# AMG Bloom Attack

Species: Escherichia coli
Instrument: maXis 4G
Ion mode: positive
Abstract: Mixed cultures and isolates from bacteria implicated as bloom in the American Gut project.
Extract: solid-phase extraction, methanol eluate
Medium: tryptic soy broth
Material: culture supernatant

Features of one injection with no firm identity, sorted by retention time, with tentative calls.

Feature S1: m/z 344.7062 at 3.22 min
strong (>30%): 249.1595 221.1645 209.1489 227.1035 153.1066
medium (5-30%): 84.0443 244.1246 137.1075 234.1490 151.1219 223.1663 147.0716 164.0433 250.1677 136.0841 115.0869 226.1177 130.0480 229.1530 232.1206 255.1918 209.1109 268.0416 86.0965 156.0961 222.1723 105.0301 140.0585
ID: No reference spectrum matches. No formula scored well. Low-mass fragments fit 137.1075 C8H13N2+, 115.0869 C5H11N2O+, 86.0965 C5H12N+.

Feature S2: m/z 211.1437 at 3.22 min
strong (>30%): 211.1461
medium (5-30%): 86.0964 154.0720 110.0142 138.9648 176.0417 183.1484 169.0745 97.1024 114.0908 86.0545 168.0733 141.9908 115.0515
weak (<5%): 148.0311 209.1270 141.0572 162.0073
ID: Ion formula C11H19N2O2+; adduct and structure open. A better scan would help confirm this.

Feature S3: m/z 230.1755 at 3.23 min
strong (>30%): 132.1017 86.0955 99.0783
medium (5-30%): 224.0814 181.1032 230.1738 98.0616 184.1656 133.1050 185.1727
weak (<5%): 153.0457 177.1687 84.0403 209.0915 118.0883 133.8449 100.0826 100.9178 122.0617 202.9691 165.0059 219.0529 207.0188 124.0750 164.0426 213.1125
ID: Likely formula C12H23NO3 ([M+H]+, ion C12H24NO3+). Class: Carboxylic acids and derivatives. A better scan would help confirm this.
Peaks: 86.0955: C5H12N+ loss of C7H12O3; 132.1017: C6H14NO2+ loss of C6H10O; 230.1738: precursor

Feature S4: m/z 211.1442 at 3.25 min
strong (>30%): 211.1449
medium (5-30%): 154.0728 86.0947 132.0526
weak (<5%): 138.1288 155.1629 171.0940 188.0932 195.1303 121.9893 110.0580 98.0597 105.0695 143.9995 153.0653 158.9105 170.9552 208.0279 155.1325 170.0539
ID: Likely formula C11H18N2O2 ([M+H]+, ion C11H19N2O2+).

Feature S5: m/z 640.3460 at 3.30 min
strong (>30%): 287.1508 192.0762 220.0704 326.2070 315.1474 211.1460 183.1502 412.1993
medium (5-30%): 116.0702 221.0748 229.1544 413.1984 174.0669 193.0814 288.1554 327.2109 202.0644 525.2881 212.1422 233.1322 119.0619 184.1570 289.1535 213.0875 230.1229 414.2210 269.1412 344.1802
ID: Likely formula C32H45N7O7 ([M+H]+, ion C32H46N7O7+). Class: Carboxylic acids and derivatives.
Peaks: 116.0702: C5H10NO2+; 183.1502: C10H19N2O+; 192.0762: C9H10N3O2+; 211.1460: C16H19+; 212.1422: C15H18N+; 220.0704: C10H10N3O3+; 229.1544: C11H21N2O3+; 230.1229: C8H16N5O3+; 233.1322: C18H17+; 269.1412: C15H17N4O+; 412.1993: C21H26N5O4+

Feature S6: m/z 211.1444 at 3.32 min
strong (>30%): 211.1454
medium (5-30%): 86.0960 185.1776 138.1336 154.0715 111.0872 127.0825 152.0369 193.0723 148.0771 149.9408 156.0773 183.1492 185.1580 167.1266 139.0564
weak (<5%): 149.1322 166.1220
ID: Best ion formula, uncertain: C11H19N2O2+.

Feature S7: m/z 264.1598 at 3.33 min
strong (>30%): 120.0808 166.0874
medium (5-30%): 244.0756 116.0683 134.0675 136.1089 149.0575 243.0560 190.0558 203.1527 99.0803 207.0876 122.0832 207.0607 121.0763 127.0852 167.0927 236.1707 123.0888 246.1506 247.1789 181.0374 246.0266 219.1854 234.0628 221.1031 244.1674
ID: Tentatively Phe-C6:0, CCCCCC(=O)NC(Cc1ccccc1)C(=O)O or a related isomer (C15H21NO3, [M+H]+). Class: Carboxylic acids and derivatives.
Peaks: 99.0803: C6H11O+ loss of C9H11NO2; 120.0808: C8H10N+ loss of C7H12O3; 166.0874: C9H12NO2+ loss of C6H10O; 246.1506: C15H20NO2+ loss of H2O
Ranked candidates for C15H21NO3 [M+H]+: Phe-C6:0, CCCCCC(=O)NC(Cc1ccccc1)C(=O)O 43%; 2-(4-methylpentanoylamino)-3-phenylpropanoic acid, CC(C)CCC(=O)NC(Cc1ccccc1)C(=O)O 13%; other 44%

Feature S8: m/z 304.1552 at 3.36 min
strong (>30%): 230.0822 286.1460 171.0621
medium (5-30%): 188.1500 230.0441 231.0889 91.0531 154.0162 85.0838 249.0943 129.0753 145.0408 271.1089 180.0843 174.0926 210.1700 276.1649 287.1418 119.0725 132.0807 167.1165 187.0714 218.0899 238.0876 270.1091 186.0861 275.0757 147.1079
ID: Best ion formula, uncertain: C17H22NO4+.
Peaks: 91.0531: C7H7+; 132.0807: C9H10N+ loss of C8H12O4; 174.0926: C11H12NO+ loss of C6H10O3; 230.0822: C13H12NO3+ loss of C4H10O; 238.0876: C15H12NO2+ loss of C2H10O2; 270.1091: C16H16NO3+ loss of CH6O; 286.1460: C17H20NO3+ loss of H2O
Ranked candidates for C17H21NO4 [M+H]+: Hydromorphinol, CN1CCC23c4c5ccc(O)c4OC2C(O)CCC3(O)C1C5 25%; CC(O)c1cccc2cc(C3CN(C(C)(C)C)C(=O)O3)oc12 3%; other 72%
